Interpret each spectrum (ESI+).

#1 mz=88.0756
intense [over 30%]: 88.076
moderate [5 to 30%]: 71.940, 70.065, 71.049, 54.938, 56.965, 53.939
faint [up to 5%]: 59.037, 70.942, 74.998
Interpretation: Likely formula C4H9NO ([M+H]+, ion C4H10NO+). tR 13.4 min.

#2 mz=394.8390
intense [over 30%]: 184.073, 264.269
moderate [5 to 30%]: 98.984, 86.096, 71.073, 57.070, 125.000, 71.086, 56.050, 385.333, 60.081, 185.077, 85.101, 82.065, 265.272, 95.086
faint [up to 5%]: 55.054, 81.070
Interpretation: Fragments with one fitting formula: 95.086 C7H11+, 86.096 C5H12N+, 85.101 C6H13+, 82.065 C5H8N+, 71.086 C5H11+, 60.081 C3H10N+, 57.070 C4H9+, 56.050 C3H6N+. tR 13.5 min.

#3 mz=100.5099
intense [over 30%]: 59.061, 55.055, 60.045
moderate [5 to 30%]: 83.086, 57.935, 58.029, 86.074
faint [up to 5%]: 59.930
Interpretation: Unknown. tR 13.8 min.

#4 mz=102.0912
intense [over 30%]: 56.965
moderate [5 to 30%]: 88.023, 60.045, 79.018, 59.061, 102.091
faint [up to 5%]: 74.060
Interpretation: Best ion formula, uncertain: C5H12NO+. This spectrum alone may not be enough to confirm it. Much of the strong signal is not assigned to this ion. tR 14.2 min.

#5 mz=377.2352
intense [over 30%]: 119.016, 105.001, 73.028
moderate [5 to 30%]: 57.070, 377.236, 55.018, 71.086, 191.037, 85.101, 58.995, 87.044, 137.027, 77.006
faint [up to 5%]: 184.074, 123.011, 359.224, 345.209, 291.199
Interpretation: Likely formula C19H36O5S ([M+H]+, ion C19H37O5S+). Likely class: Carboxylic acids and derivatives. tR 14.3 min.
Peak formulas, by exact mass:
377.236: C19H37O5S+ precursor
191.037: C7H11O4S+ (C12H26O lost)
137.027: C4H9O3S+
123.011: C3H7O3S+
119.016: C4H7O2S+
105.001: C3H5O2S+
87.044: C4H7O2+
85.101: C6H13+
77.006: C2H5OS+
73.028: C3H5O2+
71.086: C5H11+
58.995: C2H3S+
57.070: C4H9+
55.018: C3H3O+

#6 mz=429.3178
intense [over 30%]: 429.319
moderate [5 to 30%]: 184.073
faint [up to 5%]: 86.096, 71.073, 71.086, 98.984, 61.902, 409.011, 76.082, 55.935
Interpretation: Fragments with one fitting formula: 86.096 C5H12N+, 71.086 C5H11+. tR 14.5 min.

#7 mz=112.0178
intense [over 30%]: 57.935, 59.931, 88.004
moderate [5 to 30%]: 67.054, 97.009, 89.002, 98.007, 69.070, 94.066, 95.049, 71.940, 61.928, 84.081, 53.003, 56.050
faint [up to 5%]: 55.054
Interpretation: No annotation. tR 14.6 min.

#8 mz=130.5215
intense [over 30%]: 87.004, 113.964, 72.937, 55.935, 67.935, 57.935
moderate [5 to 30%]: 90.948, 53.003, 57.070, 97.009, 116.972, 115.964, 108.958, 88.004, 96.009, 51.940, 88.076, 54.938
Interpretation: Likely inorganic or metal-containing ion. tR 14.8 min.

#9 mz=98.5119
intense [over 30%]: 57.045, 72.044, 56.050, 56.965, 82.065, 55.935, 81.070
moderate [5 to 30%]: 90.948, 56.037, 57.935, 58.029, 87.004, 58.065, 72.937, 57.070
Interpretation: No annotation. tR 14.9 min.

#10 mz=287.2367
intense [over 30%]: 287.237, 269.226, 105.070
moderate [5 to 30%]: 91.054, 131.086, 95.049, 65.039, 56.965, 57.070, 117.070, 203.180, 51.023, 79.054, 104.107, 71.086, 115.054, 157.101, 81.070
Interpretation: Precursor loses H2O to 269.226. Fragments with one fitting formula: 157.101 C12H13+, 131.086 C10H11+, 117.070 C9H9+, 115.054 C9H7+, 105.070 C8H9+, 95.049 C6H7O+, 91.054 C7H7+, 81.070 C6H9+, 79.054 C6H7+, 71.086 C5H11+, 65.039 C5H5+, 57.070 C4H9+, 51.023 C4H3+. Commonly read as 91.054 (benzyl or tropylium), though other structures fit. tR 15.0 min.

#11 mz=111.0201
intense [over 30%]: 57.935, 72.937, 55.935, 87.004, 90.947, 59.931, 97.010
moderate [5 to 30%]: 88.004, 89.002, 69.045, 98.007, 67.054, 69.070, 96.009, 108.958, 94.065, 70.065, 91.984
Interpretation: Likely inorganic or metal-containing ion. tR 15.1 min.

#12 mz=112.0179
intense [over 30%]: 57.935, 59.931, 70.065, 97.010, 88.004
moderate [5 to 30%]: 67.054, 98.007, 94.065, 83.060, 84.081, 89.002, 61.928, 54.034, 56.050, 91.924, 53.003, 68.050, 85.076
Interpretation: Unassigned. tR 15.2 min.

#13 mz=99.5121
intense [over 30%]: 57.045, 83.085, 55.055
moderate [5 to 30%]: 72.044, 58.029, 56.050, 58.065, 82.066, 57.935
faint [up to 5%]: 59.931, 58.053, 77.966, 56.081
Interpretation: No annotation. tR 15.3 min.

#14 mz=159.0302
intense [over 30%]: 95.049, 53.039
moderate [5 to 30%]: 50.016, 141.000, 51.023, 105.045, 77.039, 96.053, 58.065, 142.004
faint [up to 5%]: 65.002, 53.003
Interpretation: Ion formula C6H8NO2S+; adduct and structure open. What was isolated is the M+1 isotope of that ion. tR 15.3 min.

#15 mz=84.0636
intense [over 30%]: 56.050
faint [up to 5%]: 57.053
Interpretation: Likely formula C4H6N2 ([M+H]+, ion C4H7N2+). What was isolated is the M+1 isotope of that ion. tR 15.4 min.

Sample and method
Organism or sample type: Homo sapiens
Instrument: Q Exactive
Clinical group: first episode psychosis
Material: plasma
Project: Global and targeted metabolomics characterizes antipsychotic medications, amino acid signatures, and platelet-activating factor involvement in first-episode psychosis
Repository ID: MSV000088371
